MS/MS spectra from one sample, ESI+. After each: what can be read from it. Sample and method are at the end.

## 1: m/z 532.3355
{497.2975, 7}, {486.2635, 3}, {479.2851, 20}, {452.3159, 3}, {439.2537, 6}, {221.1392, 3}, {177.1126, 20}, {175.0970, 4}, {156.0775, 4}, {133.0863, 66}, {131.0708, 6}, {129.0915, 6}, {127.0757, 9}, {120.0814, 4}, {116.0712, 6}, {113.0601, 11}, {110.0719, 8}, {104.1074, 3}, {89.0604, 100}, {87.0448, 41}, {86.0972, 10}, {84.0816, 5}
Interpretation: Low-mass fragments fit 131.0708 C6H11O3+, 129.0915 C7H13O2+, 116.0712 C5H10NO2+, 89.0604 C4H9O2+, 87.0448 C4H7O2+, 86.0972 C5H12N+. Commonly read as 89.0604 (polyethylene glycol unit), though other structures fit. Eluted at 269 s.

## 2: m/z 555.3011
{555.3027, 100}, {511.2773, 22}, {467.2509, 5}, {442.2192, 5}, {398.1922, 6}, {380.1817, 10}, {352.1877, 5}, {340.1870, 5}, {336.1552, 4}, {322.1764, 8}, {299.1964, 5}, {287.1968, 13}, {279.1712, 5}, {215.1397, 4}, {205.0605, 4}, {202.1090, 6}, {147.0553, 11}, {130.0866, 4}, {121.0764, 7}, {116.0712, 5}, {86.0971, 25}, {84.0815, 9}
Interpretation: Low-mass fragments fit 121.0764 C7H9N2+, 116.0712 C5H10NO2+, 86.0971 C5H12N+, 84.0815 C5H10N+. Commonly read as 86.0971 (leucine or isoleucine immonium), 84.0815 (lysine or pipecolate immonium), though other structures fit. Eluted at 267 s.

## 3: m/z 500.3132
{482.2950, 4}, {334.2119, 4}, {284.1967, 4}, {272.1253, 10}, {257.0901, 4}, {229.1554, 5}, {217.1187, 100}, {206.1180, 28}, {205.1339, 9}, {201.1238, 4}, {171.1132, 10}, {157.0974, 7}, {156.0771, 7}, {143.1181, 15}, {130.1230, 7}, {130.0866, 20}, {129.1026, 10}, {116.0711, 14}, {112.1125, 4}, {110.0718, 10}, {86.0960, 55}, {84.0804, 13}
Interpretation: Low-mass fragments fit 156.0771 C6H10N3O2+, 116.0711 C5H10NO2+, 86.0960 C5H12N+, 84.0804 C5H10N+. Commonly read as 86.0960 (leucine or isoleucine immonium), though other structures fit. Eluted at 239 s.

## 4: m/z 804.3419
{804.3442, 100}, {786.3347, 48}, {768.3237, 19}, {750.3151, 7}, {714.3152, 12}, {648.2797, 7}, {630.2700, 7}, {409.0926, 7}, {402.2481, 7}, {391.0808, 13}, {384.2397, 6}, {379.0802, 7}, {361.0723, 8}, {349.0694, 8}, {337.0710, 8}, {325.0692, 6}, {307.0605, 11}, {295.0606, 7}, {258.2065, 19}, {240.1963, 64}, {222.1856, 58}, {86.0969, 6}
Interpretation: Mass differences fit H2O to 786.3347, 2 H2O to 768.3237. Low-mass fragments fit 86.0969 C5H12N+. Eluted at 262 s.

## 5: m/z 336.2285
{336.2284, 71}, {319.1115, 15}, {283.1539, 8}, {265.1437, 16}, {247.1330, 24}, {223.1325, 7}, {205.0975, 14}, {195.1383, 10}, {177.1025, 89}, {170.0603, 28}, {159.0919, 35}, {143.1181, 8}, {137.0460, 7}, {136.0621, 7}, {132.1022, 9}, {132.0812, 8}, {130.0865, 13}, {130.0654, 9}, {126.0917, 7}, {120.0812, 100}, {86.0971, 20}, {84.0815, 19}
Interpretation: Ion formula probably C18H30N3O3+. Confidence 0.51. Eluted at 247 s.
Peaks:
m/z 84.0815 C5H10N+
m/z 86.0971 C5H12N+
m/z 120.0812 C8H10N+
m/z 126.0917 C7H12NO+
m/z 130.0654 C9H8N+
m/z 130.0865 C6H12NO2+
m/z 132.0812 C9H10N+
m/z 132.1022 C6H14NO2+
m/z 143.1181 C7H15N2O+
m/z 159.0919 C10H11N2+
m/z 170.0603 C11H8NO+
m/z 177.1025 C10H13N2O+
m/z 195.1383 C12H19O2+
m/z 205.0975 C11H13N2O2+
m/z 247.1330 C15H19O3+ (loss of C3H11N3)
m/z 265.1437 C13H19N3O3+•
m/z 336.2284 precursor

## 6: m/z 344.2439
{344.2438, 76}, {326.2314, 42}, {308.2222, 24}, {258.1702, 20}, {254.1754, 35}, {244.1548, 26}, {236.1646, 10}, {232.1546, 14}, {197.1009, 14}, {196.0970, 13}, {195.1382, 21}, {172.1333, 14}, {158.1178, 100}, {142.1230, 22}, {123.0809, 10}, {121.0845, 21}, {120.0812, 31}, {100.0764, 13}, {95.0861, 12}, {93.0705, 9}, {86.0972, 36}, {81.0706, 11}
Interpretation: Ion formula probably C18H34NO5+. Confidence 0.80. Eluted at 249 s.
Peaks:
m/z 81.0706 C6H9+
m/z 86.0972 C5H12N+
m/z 93.0705 C7H9+
m/z 95.0861 C7H11+
m/z 100.0764 C5H10NO+
m/z 120.0812 C8H10N+
m/z 123.0809 C8H11O+
m/z 142.1230 C8H16NO+
m/z 158.1178 C8H16NO2+
m/z 172.1333 C9H18NO2+
m/z 195.1382 C12H19O2+
m/z 232.1546 C11H22NO4+
m/z 244.1548 C12H22NO4+
m/z 254.1754 C14H24NO3+ (loss of C4H10O2)
m/z 258.1702 C13H24NO4+ (loss of C5H10O)
m/z 308.2222 C18H30NO3+ (loss of 2 H2O)
m/z 344.2438 precursor

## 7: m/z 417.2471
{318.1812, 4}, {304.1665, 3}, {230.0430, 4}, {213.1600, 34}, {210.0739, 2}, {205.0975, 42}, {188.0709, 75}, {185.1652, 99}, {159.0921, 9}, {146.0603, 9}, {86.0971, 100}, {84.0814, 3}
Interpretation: Tentatively CCC(C)C(N)C(=O)NC(C(=O)NC(Cc1c[nH]c2ccccc12)C(=O)O)C(C)C or a related isomer (C22H32N4O4, [M+H]+). Class: Polypeptides. Confidence 0.53. Eluted at 267 s.
Peaks:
m/z 86.0971 C5H12N+
m/z 146.0603 C9H8NO+
m/z 159.0921 C10H11N2+
m/z 185.1652 C10H21N2O+
m/z 188.0709 C11H10NO2+
m/z 205.0975 C11H13N2O2+
m/z 213.1600 C11H21N2O2+

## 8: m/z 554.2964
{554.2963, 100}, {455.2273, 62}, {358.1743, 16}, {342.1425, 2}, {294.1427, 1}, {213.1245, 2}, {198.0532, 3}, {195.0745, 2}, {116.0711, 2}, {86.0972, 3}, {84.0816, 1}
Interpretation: Ion formula probably C28H44NO10+. This ion alone may not settle the call. Confidence 0.57. Eluted at 260 s.
Peaks:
m/z 86.0972 C5H12N+
m/z 455.2273 C23H35O9+ (loss of C5H9NO)
m/z 554.2963 precursor

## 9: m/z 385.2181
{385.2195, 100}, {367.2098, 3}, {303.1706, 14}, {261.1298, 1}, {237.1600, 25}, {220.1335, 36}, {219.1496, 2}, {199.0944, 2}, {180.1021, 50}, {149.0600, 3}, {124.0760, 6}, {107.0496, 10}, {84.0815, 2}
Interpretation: Ion formula probably C18H34NaO7+. This ion alone may not settle the call. Eluted at 271 s.

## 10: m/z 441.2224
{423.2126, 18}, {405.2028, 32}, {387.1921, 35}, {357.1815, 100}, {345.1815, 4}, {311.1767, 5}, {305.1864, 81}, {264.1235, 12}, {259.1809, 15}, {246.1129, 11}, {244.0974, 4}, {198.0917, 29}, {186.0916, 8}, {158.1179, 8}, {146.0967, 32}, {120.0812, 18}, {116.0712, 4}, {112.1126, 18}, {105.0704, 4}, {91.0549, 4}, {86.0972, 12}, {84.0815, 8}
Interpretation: Likely formula C21H32N2O8 ([M+H]+, ion C21H33N2O8+). Class: Carboxylic acids and derivatives. Confidence 0.86. Eluted at 235 s.
Peaks:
m/z 84.0815 C5H10N+
m/z 86.0972 C5H12N+
m/z 91.0549 C7H7+
m/z 105.0704 C8H9+
m/z 112.1126 C7H14N+
m/z 116.0712 C5H10NO2+
m/z 120.0812 C8H10N+
m/z 146.0967 C10H12N+
m/z 158.1179 C8H16NO2+
m/z 186.0916 C12H12NO+
m/z 198.0917 C13H12NO+
m/z 246.1129 C14H16NO3+
m/z 259.1809 C16H23N2O+
m/z 264.1235 C14H18NO4+
m/z 305.1864 C17H25N2O3+
m/z 311.1767 C19H23N2O2+
m/z 345.1815 C19H25N2O4+ (loss of C2H8O4)
m/z 357.1815 C20H25N2O4+ (loss of CH8O4)
m/z 387.1921 C21H27N2O5+ (loss of 3 H2O)
m/z 405.2028 C21H29N2O6+ (loss of 2 H2O)
m/z 423.2126 C21H31N2O7+ (loss of H2O)

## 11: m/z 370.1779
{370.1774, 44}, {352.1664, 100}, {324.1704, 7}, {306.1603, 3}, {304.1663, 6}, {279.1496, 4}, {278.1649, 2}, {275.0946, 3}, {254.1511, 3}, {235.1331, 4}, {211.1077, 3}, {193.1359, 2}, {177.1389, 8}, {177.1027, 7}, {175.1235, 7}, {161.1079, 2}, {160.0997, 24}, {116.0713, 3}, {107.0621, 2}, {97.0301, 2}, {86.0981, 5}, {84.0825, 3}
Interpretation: Likely formula C20H23N3O4 ([M+H]+, ion C20H24N3O4+). Confidence 0.77. Eluted at 237 s.
Peaks:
m/z 160.0997 C10H12N2+•
m/z 175.1235 C11H15N2+
m/z 177.1027 C10H13N2O+
m/z 177.1389 C11H17N2+
m/z 279.1496 C18H19N2O+ (loss of C2H5NO3)
m/z 304.1663 C16H22N3O3+ (loss of C4H2O)
m/z 324.1704 C19H22N3O2+ (loss of CH2O2)
m/z 352.1664 C20H22N3O3+ (loss of H2O)
m/z 370.1774 precursor

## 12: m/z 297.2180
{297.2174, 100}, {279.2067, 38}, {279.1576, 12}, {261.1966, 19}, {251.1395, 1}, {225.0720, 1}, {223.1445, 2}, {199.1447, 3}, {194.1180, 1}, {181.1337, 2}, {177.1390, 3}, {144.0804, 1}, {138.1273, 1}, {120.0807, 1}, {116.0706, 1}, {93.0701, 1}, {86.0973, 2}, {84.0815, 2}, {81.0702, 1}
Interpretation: Likely formula C16H28N2O3 ([M+H]+, ion C16H29N2O3+). Confidence 0.75. Eluted at 234 s.
Peaks:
m/z 84.0815 C5H10N+
m/z 86.0973 C5H12N+
m/z 177.1390 C11H17N2+
m/z 181.1337 C10H17N2O+
m/z 199.1447 C10H19N2O2+ (loss of C6H10O)
m/z 223.1445 C12H19N2O2+ (loss of C4H10O)
m/z 261.1966 C16H25N2O+ (loss of 2 H2O)
m/z 279.2067 C16H27N2O2+ (loss of H2O)
m/z 297.2174 precursor

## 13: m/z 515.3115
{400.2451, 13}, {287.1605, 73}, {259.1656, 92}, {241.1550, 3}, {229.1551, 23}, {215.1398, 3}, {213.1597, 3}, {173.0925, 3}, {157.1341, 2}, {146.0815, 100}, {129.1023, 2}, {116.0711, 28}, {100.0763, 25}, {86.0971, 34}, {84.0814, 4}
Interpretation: Tentative formulas, best first: C29H43N2O6+, score 0.37. Low-mass fragments fit 146.0815 C6H12NO3+, 116.0711 C5H10NO2+, 100.0763 C5H10NO+, 86.0971 C5H12N+. Commonly read as 86.0971 (leucine or isoleucine immonium), though other structures fit. Eluted at 246 s.

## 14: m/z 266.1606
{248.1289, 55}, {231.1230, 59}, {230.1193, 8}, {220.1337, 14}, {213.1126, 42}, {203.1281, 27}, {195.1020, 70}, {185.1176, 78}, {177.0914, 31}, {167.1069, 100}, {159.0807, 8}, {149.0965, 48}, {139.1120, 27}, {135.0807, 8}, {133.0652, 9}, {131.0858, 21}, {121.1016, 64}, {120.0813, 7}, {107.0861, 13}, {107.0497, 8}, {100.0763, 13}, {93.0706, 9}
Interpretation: Tentatively 2,3-dihydroxyundecanedioic acid, O=C(O)CCCCCCCC(O)C(O)C(=O)O or a related isomer (C11H20O6, [M+NH4]+). Confidence 0.50. Eluted at 236 s.
Candidates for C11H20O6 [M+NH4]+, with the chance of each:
2,3-dihydroxyundecanedioic acid, O=C(O)CCCCCCCC(O)C(O)C(=O)O, p=0.24
something else, p=0.76
Peaks:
m/z 93.0706 C7H9+
m/z 107.0497 C7H7O+
m/z 107.0861 C8H11+
m/z 121.1016 C9H13+
m/z 131.0858 C10H11+
m/z 133.0652 C9H9O+
m/z 135.0807 C9H11O+
m/z 139.1120 C9H15O+
m/z 149.0965 C10H13O+
m/z 167.1069 C10H15O2+ (loss of CH9NO4)
m/z 177.0914 C11H13O2+ (loss of H11NO4)
m/z 185.1176 C10H17O3+ (loss of CH7NO3)
m/z 195.1020 C11H15O3+ (loss of H9NO3)
m/z 203.1281 C10H19O4+ (loss of CH5NO2)
m/z 213.1126 C11H17O4+ (loss of 2 H2O + NH3)
m/z 231.1230 C11H19O5+ (loss of H2O + NH3)

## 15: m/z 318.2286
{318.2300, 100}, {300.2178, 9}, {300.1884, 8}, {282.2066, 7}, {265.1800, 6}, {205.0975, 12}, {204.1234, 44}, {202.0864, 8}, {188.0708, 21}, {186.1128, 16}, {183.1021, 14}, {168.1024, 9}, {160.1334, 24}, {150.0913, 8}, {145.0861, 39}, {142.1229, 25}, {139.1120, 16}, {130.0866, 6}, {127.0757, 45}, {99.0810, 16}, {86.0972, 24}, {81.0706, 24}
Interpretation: Tentative formulas, best first: C16H32NO5+, score 0.88. The first would be C16H31NO5 as [M+H]+. If C16H32NO5+: assigned ions: 300.2178 C16H30NO4+, 282.2066 C16H28NO3+, 265.1800 C16H25O3+, 204.1234 C9H18NO4+, 186.1128 C9H16NO3+, 168.1024 C9H14NO2+, 160.1334 C8H18NO2+, 150.0913 C9H12NO+, 145.0861 C7H13O3+, 142.1229 C8H16NO+, 139.1120 C9H15O+, 130.0866 C6H12NO2+, 127.0757 C7H11O2+, 99.0810 C6H11O+, 86.0972 C5H12N+, 81.0706 C6H9+. Mass differences fit H2O to 300.2178. Eluted at 271 s.

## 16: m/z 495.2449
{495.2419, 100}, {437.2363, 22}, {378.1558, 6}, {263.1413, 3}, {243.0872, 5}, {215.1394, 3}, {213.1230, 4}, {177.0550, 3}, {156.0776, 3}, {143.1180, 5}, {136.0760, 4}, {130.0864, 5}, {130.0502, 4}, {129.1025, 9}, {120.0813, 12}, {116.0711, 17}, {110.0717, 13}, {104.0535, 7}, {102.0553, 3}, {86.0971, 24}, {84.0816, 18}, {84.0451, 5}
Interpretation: Low-mass fragments fit 130.0502 C5H8NO3+, 120.0813 C8H10N+, 116.0711 C5H10NO2+, 102.0553 C4H8NO2+, 86.0971 C5H12N+, 84.0816 C5H10N+, 84.0451 C4H6NO+. Commonly read as 120.0813 (phenylalanine immonium), 86.0971 (leucine or isoleucine immonium), 84.0816 (lysine or pipecolate immonium), though other structures fit. Eluted at 230 s.

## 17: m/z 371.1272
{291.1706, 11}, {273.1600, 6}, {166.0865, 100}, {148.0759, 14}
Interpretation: Tentative formulas, best first: C16H23N2O6S+, score 0.50. Mass differences fit SO3 to 291.1706. Eluted at 264 s.

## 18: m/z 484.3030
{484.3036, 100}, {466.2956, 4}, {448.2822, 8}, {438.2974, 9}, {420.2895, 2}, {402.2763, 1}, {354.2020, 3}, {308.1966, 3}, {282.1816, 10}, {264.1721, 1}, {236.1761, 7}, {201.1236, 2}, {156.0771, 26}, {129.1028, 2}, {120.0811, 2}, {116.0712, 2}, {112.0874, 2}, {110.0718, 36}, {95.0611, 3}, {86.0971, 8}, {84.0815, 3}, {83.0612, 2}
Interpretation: Ion formula probably C24H42N3O7+. Confidence 0.62. Eluted at 268 s.
Peaks:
m/z 83.0612 C4H7N2+
m/z 84.0815 C5H10N+
m/z 86.0971 C5H12N+
m/z 95.0611 C5H7N2+
m/z 110.0718 C5H8N3+
m/z 112.0874 C5H10N3+
m/z 116.0712 C5H10NO2+
m/z 120.0811 C8H10N+
m/z 129.1028 C6H13N2O+
m/z 156.0771 C6H10N3O2+
m/z 201.1236 C9H17N2O3+
m/z 236.1761 C13H22N3O+
m/z 282.1816 C14H24N3O3+
m/z 308.1966 C16H26N3O3+
m/z 354.2020 C17H28N3O5+
m/z 402.2763 C23H36N3O3+ (loss of CH6O4)
m/z 438.2974 C23H40N3O5+ (loss of CH2O2)
m/z 448.2822 C24H38N3O5+ (loss of 2 H2O)
m/z 484.3036 precursor

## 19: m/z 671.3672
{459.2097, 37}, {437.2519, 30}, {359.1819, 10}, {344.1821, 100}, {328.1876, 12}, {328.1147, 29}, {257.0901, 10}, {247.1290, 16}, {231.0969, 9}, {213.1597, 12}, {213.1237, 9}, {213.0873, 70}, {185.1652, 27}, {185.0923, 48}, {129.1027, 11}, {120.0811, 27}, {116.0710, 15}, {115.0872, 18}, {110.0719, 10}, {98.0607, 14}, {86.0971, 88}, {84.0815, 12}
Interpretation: Low-mass fragments fit 129.1027 C6H13N2O+, 120.0811 C8H10N+, 116.0710 C5H10NO2+, 115.0872 C5H11N2O+, 98.0607 C5H8NO+, 86.0971 C5H12N+, 84.0815 C5H10N+. Commonly read as 120.0811 (phenylalanine immonium), 86.0971 (leucine or isoleucine immonium), though other structures fit. Eluted at 238 s.

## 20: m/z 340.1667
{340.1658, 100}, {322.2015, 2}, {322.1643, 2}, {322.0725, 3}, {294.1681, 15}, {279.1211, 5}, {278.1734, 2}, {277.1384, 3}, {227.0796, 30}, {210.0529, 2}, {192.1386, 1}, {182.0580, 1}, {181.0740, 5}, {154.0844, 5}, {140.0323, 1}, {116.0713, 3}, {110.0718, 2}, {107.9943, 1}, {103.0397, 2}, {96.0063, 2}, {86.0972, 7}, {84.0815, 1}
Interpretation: Low-mass fragments fit 116.0713 C5H10NO2+, 103.0397 C4H7O3+, 86.0972 C5H12N+. Commonly read as 86.0972 (leucine or isoleucine immonium), though other structures fit. Eluted at 250 s.

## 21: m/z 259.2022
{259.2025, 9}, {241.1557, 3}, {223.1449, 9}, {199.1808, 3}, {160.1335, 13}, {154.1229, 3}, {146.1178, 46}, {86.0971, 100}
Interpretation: Tentatively Leu-leu-ome, COC(=O)C(CC(C)C)NC(=O)C(N)CC(C)C or a related isomer (C13H26N2O3, [M+H]+). Class: Carboxylic acids and derivatives. Confidence 0.52. Eluted at 258 s.
Candidates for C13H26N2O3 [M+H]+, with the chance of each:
Leu-leu-ome, COC(=O)C(CC(C)C)NC(=O)C(N)CC(C)C, p=0.52
something else, p=0.48
Peaks:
m/z 86.0971 C5H12N+
m/z 146.1178 C7H16NO2+
m/z 160.1335 C8H18NO2+ (loss of C5H9NO)
m/z 259.2025 precursor

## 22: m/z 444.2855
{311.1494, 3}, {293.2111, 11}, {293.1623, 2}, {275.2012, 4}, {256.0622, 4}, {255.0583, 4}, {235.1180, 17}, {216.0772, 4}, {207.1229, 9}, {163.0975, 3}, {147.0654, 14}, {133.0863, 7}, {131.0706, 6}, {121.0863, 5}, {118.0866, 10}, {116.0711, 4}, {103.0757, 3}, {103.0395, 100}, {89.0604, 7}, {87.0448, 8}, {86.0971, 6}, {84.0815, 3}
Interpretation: Tentative formulas, best first: C25H38N3O4+, score 0.73. The first would be C25H37N3O4 as [M+H]+. If C25H38N3O4+: fragment formulas: 293.2111 C18H29O3+, 275.2012 C18H27O2+, 147.0654 C6H11O4+, 131.0706 C6H11O3+, 121.0863 C5H13O3+, 118.0866 C5H12NO2+, 103.0395 C4H7O3+, 87.0448 C4H7O2+, 86.0971 C5H12N+. Eluted at 272 s.

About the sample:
Source: Mus musculus
Acquired on: Q Exactive
Study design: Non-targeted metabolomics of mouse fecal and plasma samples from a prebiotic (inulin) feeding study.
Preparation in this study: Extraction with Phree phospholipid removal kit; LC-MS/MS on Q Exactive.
Sample: material: feces; treatment: inulin prebiotic; extract: Phree phospholipid removal kit
Dataset: Plasma and Fecal Samples
